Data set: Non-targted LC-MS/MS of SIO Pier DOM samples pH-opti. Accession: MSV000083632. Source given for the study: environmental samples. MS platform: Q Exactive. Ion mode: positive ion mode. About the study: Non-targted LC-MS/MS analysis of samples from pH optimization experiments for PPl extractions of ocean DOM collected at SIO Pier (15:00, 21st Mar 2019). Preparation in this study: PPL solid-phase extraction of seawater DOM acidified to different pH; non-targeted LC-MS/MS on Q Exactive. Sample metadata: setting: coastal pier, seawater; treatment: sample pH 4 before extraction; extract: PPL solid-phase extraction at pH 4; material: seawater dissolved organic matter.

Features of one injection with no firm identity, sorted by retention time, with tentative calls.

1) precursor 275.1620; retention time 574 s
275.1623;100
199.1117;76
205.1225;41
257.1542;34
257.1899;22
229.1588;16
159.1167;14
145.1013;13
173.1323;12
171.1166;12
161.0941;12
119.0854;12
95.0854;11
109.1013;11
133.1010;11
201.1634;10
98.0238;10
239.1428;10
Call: By mass alone: 173.1323 C13H17+, 171.1166 C13H15+, 133.1010 C10H13+, 119.0854 C9H11+, 109.1013 C8H13+, 98.0238 C4H4NO2+, 95.0854 C7H11+.

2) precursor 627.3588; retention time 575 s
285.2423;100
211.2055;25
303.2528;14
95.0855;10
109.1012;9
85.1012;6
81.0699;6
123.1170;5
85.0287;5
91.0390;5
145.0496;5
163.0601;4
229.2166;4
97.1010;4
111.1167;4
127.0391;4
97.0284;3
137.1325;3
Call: Tentative composition C29H55O14+.
Peak formulas, by exact mass: 81.0699 C6H9+ | 85.0287 C4H5O2+ | 85.1012 C6H13+ | 91.0390 C3H7O3+ | 95.0855 C7H11+ | 97.1010 C7H13+ | 109.1012 C8H13+ | 123.1170 C9H15+ | 145.0496 C6H9O4+ | 163.0601 C6H11O5+ | 211.2055 C14H27O+ | 229.2166 C14H29O2+ | 285.2423 C17H33O3+ | 303.2528 C17H35O4+

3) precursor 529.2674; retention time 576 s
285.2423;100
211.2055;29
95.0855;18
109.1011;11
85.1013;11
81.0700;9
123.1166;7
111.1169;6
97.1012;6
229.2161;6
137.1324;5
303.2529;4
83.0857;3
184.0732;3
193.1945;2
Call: Likely the lipid SQMG 14:0 (C23H44O11S, [M+H]+). Estimated probability 0.83.
Peak formulas, by exact mass: 81.0700 C6H9+ | 85.1013 C6H13+ | 95.0855 C7H11+ | 97.1012 C7H13+ | 109.1011 C8H13+ | 111.1169 C8H15+ | 123.1166 C9H15+ | 137.1324 C10H17+ | 211.2055 C14H27O+ | 229.2161 C14H29O2+ | 285.2423 C17H33O3+
